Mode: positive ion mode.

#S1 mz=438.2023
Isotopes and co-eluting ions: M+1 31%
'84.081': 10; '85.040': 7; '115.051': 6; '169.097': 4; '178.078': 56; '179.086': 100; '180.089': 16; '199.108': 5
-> Likely formula C24H27N3O5 ([M+H]+, ion C24H28N3O5+). Likely class: Fluorenes. Confidence 0.83. RT = 7.1 min Collision energy 55.
Peak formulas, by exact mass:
- 84.081: C5H10N+
- 85.040: C3H5N2O+
- 115.051: C4H7N2O2+
- 169.097: C8H13N2O2+
- 178.078: C14H10+•
- 179.086: C14H11+
- 199.108: C9H15N2O3+

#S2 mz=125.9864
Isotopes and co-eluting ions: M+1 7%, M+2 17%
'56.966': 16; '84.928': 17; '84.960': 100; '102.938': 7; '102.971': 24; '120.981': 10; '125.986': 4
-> Reads as calcium adduct ion (CaC3H4NO2+). Confidence 0.65. RT = 7.0 min Collision energy 55.

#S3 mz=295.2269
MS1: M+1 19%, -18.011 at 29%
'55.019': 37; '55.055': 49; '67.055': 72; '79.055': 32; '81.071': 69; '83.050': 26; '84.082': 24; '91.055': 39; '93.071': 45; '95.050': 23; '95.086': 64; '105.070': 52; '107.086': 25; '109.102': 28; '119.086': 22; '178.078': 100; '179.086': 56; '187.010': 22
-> Fragments with one fitting formula: 119.086 C9H11+, 109.102 C8H13+, 107.086 C8H11+, 105.070 C8H9+, 95.086 C7H11+, 95.050 C6H7O+, 93.071 C7H9+, 91.055 C7H7+, 84.082 C5H10N+, 83.050 C5H7O+, 81.071 C6H9+, 79.055 C6H7+, 67.055 C5H7+. Commonly read as 91.055 (benzyl or tropylium), 84.082 (lysine or pipecolate immonium), though other structures fit. RT = 7.2 min Collision energy 55.

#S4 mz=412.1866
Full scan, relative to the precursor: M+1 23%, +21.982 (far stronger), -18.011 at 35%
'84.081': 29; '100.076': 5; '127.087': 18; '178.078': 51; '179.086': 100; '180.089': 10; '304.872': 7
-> Tentatively NC(=O)NCCCCC(NC(=O)OCC1c2ccccc2-c2ccccc21)C(=O)O (C22H25N3O5, [M+H]+). Likely class: Fluorenes. Confidence 0.64. RT = 7.2 min Collision energy 55.
Peak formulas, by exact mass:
- 84.081: C5H10N+
- 100.076: C5H10NO+
- 127.087: C6H11N2O+
- 178.078: C14H10+•
- 179.086: C14H11+
Chance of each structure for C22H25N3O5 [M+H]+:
- NC(=O)NCCCCC(NC(=O)OCC1c2ccccc2-c2ccccc21)C(=O)O, p=0.64
- none of these, p=0.36

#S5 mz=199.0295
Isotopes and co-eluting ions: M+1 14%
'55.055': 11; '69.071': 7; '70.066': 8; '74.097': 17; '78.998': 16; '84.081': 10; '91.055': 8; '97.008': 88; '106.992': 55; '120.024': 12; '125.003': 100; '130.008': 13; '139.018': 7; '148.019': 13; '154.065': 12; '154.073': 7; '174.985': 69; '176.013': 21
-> Fragments with one fitting formula: 91.055 C7H7+. RT = 7.0 min Collision energy 55.

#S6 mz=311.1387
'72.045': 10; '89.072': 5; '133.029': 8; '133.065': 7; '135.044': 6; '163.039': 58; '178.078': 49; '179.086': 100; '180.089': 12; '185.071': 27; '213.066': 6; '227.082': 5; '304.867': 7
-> Likely formula C18H18N2O3 ([M+H]+, ion C18H19N2O3+). Likely class: Fluorenes. Confidence 0.86. RT = 7.1 min Collision energy 55.
Peak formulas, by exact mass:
- 72.045: C3H6NO+
- 89.072: C3H9N2O+
- 133.029: C8H5O2+ (loss of C10H14N2O)
- 133.065: C9H9O+ (loss of C9H10N2O2)
- 135.044: C8H7O2+ (loss of C10H12N2O)
- 163.039: C9H7O3+ (loss of C9H12N2)
- 178.078: C14H10+•
- 179.086: C14H11+ (loss of C4H8N2O3)
- 185.071: C11H9N2O+ (loss of C7H10O2)
- 213.066: C12H9N2O2+ (loss of C6H10O)
- 227.082: C13H11N2O2+ (loss of C5H8O)
Chance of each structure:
- 9H-fluoren-9-ylmethyl N-(3-amino-3-oxopropyl)carbamate, NC(=O)CCNC(=O)OCC1c2ccccc2-c2ccccc21 as [M+H]+ (in silico), p=0.14
- 9H-fluoren-9-ylmethyl 3-oxoazetidine-1-carboxylate, O=C1CN(C(=O)OCC2c3ccccc3-c3ccccc32)C1 as [M+NH4]+, p=0.05
- none of these, p=0.81

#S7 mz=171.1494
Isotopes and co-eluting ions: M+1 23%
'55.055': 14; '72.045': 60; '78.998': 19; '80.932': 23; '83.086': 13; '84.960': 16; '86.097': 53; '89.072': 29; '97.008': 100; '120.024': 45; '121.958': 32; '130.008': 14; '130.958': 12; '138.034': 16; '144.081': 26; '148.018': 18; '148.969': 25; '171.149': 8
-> Tentative composition C9H19N2O+. Much of the strong signal is not assigned to this ion. RT = 7.1 min Collision energy 55.

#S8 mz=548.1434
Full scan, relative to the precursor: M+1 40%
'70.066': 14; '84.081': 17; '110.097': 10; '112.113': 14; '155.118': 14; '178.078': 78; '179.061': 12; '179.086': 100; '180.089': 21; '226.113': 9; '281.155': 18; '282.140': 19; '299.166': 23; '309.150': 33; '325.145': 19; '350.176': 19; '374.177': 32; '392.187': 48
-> Fragments with one fitting formula: 155.118 C8H15N2O+, 112.113 C7H14N+, 110.097 C7H12N+, 84.081 C5H10N+, 70.066 C4H8N+. Commonly read as 84.081 (lysine or pipecolate immonium), though other structures fit. RT = 7.0 min Collision energy 55.

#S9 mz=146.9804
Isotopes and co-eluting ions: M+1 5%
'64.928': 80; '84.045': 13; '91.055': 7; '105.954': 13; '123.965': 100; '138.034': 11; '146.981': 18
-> Likely inorganic or metal-containing ion. Confidence 0.80. RT = 7.0 min Collision energy 55.

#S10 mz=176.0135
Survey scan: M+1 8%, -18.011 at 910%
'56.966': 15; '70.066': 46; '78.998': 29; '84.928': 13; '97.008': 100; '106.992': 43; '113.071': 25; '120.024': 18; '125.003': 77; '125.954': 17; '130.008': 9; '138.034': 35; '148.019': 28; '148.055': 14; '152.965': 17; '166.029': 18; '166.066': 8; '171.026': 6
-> Losses from the precursor: CO to 148.019. RT = 6.9 min Collision energy 55.

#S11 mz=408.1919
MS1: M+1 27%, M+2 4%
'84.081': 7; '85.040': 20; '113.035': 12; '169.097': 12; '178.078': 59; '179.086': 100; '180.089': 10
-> Likely formula C23H25N3O4 ([M+H]+, ion C23H26N3O4+). Likely class: Fluorenes. Confidence 0.73. RT = 7.0 min Collision energy 55.
Peak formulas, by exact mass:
- 84.081: C5H10N+
- 85.040: C3H5N2O+
- 113.035: C4H5N2O2+
- 169.097: C8H13N2O2+
- 178.078: C14H10+•
- 179.086: C14H11+
Chance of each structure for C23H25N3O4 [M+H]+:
- O=C1CNC(=O)C(CCCCNC(=O)OCC2c3ccccc3-c3ccccc32)N1, p=0.42
- none of these, p=0.58

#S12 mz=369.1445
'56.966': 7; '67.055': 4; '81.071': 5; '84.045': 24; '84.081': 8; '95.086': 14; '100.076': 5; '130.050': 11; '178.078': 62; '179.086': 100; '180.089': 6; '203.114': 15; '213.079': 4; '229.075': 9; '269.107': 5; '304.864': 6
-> Likely formula C20H20N2O5 ([M+H]+, ion C20H21N2O5+). Likely class: Carboxylic acids and derivatives. Confidence 0.84. RT = 7.1 min Collision energy 55.
Peak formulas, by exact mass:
- 67.055: C5H7+
- 81.071: C6H9+
- 84.045: C4H6NO+
- 84.081: C5H10N+
- 95.086: C7H11+
- 100.076: C5H10NO+
- 130.050: C5H8NO3+
- 178.078: C14H10+•
- 179.086: C14H11+ (loss of C6H10N2O5)
Chance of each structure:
- Fmoc-glutamine, NC(=O)CCC(NC(=O)OCC1c2ccccc2-c2ccccc21)C(=O)O as [M+H]+, p=0.50
- O=C(O)C1CCC(=O)N1C(=O)OCC1c2ccccc2-c2ccccc21 as [M+NH4]+, p=0.04
- O=C1CC(C(=O)O)N(C(=O)OCC2c3ccccc3-c3ccccc32)C1 as [M+NH4]+, p=0.03
- none of these, p=0.43

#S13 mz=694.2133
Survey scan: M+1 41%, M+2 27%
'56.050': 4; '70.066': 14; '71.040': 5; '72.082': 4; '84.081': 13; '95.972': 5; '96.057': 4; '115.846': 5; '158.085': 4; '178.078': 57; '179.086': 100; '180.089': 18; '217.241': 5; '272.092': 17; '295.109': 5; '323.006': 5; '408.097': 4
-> Fragments with one fitting formula: 84.081 C5H10N+, 70.066 C4H8N+. RT = 7.1 min Collision energy 55.

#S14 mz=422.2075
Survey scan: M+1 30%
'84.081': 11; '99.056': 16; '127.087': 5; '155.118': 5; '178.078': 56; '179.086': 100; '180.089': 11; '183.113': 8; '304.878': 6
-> Fragments with one fitting formula: 99.056 C4H7N2O+, 84.081 C5H10N+. RT = 7.2 min Collision energy 55.

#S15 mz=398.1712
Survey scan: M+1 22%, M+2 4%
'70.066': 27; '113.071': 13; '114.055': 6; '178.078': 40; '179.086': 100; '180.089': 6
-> Tentatively Fmoc-Cit-OH, NC(=O)NCCCC(NC(=O)OCC1c2ccccc2-c2ccccc21)C(=O)O (C21H23N3O5, [M+H]+). Likely class: Fluorenes. Confidence 0.68. RT = 7.0 min Collision energy 55.
Peak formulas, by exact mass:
- 70.066: C4H8N+
- 113.071: C5H9N2O+
- 114.055: C5H8NO2+
- 178.078: C14H10+•
- 179.086: C14H11+
Chance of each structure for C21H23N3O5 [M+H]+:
- Fmoc-Cit-OH, NC(=O)NCCCC(NC(=O)OCC1c2ccccc2-c2ccccc21)C(=O)O, p=0.68
- NC(CCCNC(=O)NC(=O)OCC1c2ccccc2-c2ccccc21)C(=O)O, p=0.09
- none of these, p=0.23

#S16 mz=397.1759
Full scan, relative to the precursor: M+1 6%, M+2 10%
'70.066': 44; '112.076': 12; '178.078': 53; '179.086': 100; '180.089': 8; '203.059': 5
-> Tentatively CC(=O)NCCCC(NC(=O)OCC1c2ccccc2-c2ccccc21)C(=O)O or a related isomer (C22H24N2O5, [M+H]+). Likely class: Fluorenes. Confidence 0.51. RT = 7.2 min Collision energy 55.
Peak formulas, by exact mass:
- 70.066: C4H8N+
- 112.076: C6H10NO+
- 178.078: C14H10+•
- 179.086: C14H11+
Chance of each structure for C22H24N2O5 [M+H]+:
- CC(=O)NCCCC(NC(=O)OCC1c2ccccc2-c2ccccc21)C(=O)O, p=0.14
- CC(=O)NC(CCCNC(=O)OCC1c2ccccc2-c2ccccc21)C(=O)O (in silico), p=0.05
- none of these, p=0.81

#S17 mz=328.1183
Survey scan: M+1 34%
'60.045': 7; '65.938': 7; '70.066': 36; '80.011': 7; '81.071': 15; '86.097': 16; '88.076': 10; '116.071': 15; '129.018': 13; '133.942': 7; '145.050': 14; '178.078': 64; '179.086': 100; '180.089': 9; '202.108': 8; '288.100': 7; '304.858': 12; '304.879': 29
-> Tentatively Fmoc-Ser-OH, O=C(NC(CO)C(=O)O)OCC1c2ccccc2-c2ccccc21 (C18H17NO5, [M+H]+). Likely class: Fluorenes. Confidence 0.51. RT = 7.2 min Collision energy 55.
Peak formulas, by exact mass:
- 60.045: C2H6NO+
- 70.066: C4H8N+
- 81.071: C6H9+
- 88.076: C4H10NO+
- 116.071: C5H10NO2+
- 129.018: C5H5O4+ (loss of C13H13NO)
- 145.050: C6H9O4+ (loss of C12H9NO)
- 178.078: C14H10+•
- 179.086: C14H11+ (loss of C4H7NO5)
Chance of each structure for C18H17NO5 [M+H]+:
- Fmoc-Ser-OH, O=C(NC(CO)C(=O)O)OCC1c2ccccc2-c2ccccc21, p=0.51
- O=C(NCC(O)C(=O)O)OCC1c2ccccc2-c2ccccc21, p=0.05
- none of these, p=0.44

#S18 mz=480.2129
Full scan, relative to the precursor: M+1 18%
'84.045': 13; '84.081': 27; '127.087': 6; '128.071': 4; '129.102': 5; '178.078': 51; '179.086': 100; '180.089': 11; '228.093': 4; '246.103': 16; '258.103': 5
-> Tentative composition C26H30N3O6+. Confidence 0.76. RT = 7.0 min Collision energy 55.
Peak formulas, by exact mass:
- 84.045: C4H6NO+
- 84.081: C5H10N+
- 127.087: C6H11N2O+
- 128.071: C6H10NO2+
- 129.102: C6H13N2O+
- 178.078: C14H10+•
- 179.086: C14H11+
- 246.103: C16H12N3+
- 258.103: C17H12N3+

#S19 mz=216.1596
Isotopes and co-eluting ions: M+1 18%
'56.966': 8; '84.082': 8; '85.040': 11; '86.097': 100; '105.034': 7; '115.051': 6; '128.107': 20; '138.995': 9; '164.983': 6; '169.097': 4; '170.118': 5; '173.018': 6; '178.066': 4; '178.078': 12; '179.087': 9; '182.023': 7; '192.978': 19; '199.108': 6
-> Tentatively Ethyl 3-(N-butylacetamido)propionate, CCCCN(CCC(=O)OCC)C(C)=O or a related isomer (C11H21NO3, [M+H]+). Confidence 0.67. RT = 6.9 min Collision energy 55.
Peak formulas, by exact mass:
- 84.082: C5H10N+ (loss of C6H12O3)
- 86.097: C5H12N+ (loss of C6H10O3)
- 105.034: C7H5O+ (loss of C4H17NO2)
- 128.107: C7H14NO+ (loss of C4H8O2)
- 170.118: C9H16NO2+ (loss of C2H6O)
Chance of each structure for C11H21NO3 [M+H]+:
- Ethyl 3-(N-butylacetamido)propionate, CCCCN(CCC(=O)OCC)C(C)=O, p=0.30
- none of these, p=0.70

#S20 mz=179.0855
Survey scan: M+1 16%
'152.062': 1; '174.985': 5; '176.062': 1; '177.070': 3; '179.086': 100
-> The ion is C14H11+. May be an in-source fragment. RT = 7.1 min Collision energy 55.

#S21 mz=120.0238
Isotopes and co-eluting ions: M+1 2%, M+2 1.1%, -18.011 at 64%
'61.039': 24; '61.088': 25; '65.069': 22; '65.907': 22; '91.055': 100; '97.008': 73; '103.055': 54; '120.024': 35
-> No annotation. RT = 7.0 min Collision energy 55.

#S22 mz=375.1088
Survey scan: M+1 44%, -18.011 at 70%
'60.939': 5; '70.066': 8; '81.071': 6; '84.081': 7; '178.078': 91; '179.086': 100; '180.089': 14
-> Fragments with one fitting formula: 84.081 C5H10N+, 81.071 C6H9+, 70.066 C4H8N+. RT = 7.2 min Collision energy 55.

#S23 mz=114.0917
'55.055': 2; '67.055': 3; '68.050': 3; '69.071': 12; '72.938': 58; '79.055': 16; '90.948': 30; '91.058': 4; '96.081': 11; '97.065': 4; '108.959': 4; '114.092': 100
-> Likely formula C6H11NO ([M+H]+, ion C6H12NO+). The spectrum may be mixed. RT = 7.2 min Collision energy 55.

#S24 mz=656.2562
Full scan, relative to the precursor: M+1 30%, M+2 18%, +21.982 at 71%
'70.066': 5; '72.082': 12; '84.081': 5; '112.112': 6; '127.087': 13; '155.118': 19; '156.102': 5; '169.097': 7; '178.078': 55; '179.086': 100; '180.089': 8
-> Fragments with one fitting formula: 127.087 C6H11N2O+, 112.112 C7H14N+, 84.081 C5H10N+, 72.082 C4H10N+, 70.066 C4H8N+. RT = 7.0 min Collision energy 55.

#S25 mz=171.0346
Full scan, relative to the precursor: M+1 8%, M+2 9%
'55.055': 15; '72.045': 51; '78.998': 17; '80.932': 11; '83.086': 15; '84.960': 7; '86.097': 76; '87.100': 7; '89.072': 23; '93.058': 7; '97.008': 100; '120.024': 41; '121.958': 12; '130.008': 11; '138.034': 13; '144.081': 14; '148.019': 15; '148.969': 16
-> Unassigned. RT = 7.0 min Collision energy 55.

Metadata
Sample origin: Bacteroides fragilis
MS platform: Thermo Q-Exactive HF
Study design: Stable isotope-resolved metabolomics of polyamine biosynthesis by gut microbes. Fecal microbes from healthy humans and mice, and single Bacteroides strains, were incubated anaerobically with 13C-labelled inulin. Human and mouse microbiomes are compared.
Material: microbial cells
Method: Fmoc-derivatization-LC-HRMS
Time: 24 h
Strain: ATCC 25285
Treatment: 13C-labelled inulin tracer
Project: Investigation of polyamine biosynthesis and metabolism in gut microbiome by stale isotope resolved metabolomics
